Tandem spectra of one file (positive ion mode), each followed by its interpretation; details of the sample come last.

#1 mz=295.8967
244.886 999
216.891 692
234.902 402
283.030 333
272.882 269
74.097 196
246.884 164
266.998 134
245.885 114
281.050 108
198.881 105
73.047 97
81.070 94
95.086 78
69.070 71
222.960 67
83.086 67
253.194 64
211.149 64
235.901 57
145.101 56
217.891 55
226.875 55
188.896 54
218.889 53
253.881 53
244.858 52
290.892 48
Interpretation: Reads as inorganic or metal-containing ion. It comes off at 14.1 min.

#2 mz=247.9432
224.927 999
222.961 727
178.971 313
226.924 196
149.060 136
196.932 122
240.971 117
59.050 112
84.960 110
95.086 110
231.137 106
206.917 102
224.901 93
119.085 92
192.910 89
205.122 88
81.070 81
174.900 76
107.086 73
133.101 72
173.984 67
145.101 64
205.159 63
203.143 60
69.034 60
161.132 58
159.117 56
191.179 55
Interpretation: Reads as inorganic or metal-containing ion. It comes off at 14.1 min.

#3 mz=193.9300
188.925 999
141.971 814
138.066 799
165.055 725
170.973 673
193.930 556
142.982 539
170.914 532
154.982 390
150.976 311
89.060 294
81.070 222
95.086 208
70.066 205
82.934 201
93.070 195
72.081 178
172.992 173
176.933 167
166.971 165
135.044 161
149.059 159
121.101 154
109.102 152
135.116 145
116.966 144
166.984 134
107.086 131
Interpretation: Reads as inorganic or metal-containing ion. A better scan would help confirm this. It comes off at 14.1 min.

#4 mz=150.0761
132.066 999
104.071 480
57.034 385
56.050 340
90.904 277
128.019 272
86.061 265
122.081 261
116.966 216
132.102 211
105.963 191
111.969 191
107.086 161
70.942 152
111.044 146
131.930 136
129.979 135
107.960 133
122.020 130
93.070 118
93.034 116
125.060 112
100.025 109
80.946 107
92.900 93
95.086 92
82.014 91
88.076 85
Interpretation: C5H12NO4+; most likely C5H11NO4 as [M+H]+. No structure assigned. It comes off at 14.1 min.

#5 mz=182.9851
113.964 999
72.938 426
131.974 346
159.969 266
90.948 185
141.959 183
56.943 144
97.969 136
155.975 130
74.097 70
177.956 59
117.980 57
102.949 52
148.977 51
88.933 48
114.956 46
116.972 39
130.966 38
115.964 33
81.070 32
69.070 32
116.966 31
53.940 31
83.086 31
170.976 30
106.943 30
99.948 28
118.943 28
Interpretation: Reads as inorganic or metal-containing ion. It comes off at 14.1 min.

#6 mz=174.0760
57.034 999 C3H5O+ loss of C4H7NO3
174.076 486 precursor
128.951 420
148.097 418
146.081 415 C6H12NO3+ loss of CO
146.961 281
104.071 240 C4H10NO2+ loss of C3H2O2
128.071 233 C6H10NO2+ loss of CH2O2
55.935 201
158.082 196
132.065 195 C5H10NO3+ loss of C2H2O
135.945 174
151.937 159
56.050 155 C3H6N+ loss of C4H6O4
149.012 148
86.060 133 C4H8NO+ loss of C3H4O3
57.071 132 C4H9+ loss of C3H3NO4
153.956 127
132.081 123
125.002 105
89.964 100
87.044 90 C4H7O2+ loss of C3H5NO2
133.927 88
92.901 85
72.045 85 C3H6NO+ loss of C4H6O3
88.969 79
105.055 79 C4H9O3+ loss of C3H3NO
131.002 77
Interpretation: Best ion formula, uncertain: C7H12NO4+. It comes off at 14.1 min.

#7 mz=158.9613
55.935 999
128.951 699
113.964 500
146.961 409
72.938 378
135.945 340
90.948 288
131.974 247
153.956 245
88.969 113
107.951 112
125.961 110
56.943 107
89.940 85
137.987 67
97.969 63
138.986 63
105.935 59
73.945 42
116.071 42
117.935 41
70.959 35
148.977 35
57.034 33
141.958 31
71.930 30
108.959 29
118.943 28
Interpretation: Reads as inorganic or metal-containing ion. It comes off at 14.1 min.

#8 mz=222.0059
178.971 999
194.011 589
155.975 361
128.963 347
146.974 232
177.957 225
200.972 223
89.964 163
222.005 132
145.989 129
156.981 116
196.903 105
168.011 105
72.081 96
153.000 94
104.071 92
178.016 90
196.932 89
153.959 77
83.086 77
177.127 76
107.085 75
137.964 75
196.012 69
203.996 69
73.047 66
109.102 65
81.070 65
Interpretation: Reads as iron adduct ion (FeC5H12NO5+). It comes off at 14.1 min.

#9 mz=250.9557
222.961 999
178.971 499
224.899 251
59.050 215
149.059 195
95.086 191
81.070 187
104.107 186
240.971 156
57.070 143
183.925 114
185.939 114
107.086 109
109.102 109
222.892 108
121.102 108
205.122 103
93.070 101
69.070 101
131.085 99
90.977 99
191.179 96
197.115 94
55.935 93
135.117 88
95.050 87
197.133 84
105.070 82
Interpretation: Reads as inorganic or metal-containing ion. It comes off at 14.1 min.

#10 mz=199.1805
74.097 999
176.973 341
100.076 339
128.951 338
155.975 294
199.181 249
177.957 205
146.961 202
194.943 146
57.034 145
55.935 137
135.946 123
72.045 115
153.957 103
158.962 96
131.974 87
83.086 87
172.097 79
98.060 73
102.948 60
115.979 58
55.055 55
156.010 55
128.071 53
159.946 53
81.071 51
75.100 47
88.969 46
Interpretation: C11H23N2O+; most likely C11H22N2O as [M+H]+. No structure assigned. It comes off at 14.1 min.

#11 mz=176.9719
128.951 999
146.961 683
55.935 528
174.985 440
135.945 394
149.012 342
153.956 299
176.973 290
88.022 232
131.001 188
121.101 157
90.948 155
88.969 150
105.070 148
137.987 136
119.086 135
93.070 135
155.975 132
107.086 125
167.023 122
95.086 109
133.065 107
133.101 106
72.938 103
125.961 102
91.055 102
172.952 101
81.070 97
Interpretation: Reads as iron adduct ion (FeC4H6N2ONa+). It comes off at 14.1 min.

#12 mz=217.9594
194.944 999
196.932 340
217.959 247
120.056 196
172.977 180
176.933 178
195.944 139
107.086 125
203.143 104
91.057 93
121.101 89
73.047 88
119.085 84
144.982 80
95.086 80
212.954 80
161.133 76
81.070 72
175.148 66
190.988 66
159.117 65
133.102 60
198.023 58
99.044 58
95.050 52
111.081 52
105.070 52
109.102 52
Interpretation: Reads as inorganic or metal-containing ion. A better scan would help confirm this. It comes off at 14.1 min.

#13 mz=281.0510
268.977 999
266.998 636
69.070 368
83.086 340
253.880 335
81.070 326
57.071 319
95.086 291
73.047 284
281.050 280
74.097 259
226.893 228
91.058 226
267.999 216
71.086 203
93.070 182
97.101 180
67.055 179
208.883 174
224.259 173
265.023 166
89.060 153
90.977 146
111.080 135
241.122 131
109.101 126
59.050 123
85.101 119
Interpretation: Reads as magnesium adduct ion (MgC8H16NO6Cl+). It comes off at 14.1 min.

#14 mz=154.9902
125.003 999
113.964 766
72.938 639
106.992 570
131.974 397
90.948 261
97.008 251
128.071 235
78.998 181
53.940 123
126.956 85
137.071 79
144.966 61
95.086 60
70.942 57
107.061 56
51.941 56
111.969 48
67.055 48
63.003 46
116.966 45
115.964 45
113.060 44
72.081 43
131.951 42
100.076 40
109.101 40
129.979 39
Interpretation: Reads as iron adduct ion (FeC4H7N2O+). It comes off at 14.1 min.

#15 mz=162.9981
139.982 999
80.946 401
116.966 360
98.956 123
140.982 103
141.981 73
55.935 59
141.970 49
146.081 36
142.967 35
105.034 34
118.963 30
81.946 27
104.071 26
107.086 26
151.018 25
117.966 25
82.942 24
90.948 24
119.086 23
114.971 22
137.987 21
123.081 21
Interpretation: Reads as inorganic or metal-containing ion. It comes off at 14.1 min.

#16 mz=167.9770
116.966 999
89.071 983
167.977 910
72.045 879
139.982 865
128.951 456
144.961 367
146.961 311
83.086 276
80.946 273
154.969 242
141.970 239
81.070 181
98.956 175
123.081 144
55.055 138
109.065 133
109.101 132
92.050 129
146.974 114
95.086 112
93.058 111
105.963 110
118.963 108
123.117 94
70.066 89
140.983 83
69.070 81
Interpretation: Precursor loses CO to 139.982. It comes off at 14.1 min.

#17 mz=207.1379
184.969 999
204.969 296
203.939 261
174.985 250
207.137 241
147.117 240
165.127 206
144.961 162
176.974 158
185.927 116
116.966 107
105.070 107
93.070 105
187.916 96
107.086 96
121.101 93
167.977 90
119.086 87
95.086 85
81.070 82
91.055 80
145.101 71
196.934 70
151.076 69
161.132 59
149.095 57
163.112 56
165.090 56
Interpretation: Best ion formula, uncertain: C13H19O2+. Some main peaks are unassigned, so the spectrum may be mixed. It comes off at 14.1 min.

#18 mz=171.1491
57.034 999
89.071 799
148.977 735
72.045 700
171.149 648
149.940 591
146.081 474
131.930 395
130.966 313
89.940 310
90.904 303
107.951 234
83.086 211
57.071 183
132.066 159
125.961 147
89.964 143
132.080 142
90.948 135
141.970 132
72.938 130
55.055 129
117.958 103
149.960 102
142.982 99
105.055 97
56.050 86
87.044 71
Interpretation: C9H19N2O+; most likely C9H18N2O as [M+H]+. No structure assigned. Some main peaks are unassigned, so the spectrum may be mixed. It comes off at 14.1 min.

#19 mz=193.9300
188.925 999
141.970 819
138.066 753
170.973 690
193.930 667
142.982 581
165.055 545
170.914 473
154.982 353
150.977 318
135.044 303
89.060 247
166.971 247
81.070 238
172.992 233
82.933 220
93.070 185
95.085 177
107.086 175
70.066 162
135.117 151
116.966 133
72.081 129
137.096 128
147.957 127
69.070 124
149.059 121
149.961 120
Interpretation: Reads as inorganic or metal-containing ion. A better scan would help confirm this. It comes off at 14.0 min.

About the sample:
Source given for the study: environmental samples
MS platform: Q Exactive HF
Preparation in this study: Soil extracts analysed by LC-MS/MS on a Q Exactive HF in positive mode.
Setting: forest
Material: forest soil
Method: positive mode LC-MS/MS, Q Exactive HF
Dataset: Tuebingen Forest Soil Meta-Metabolome
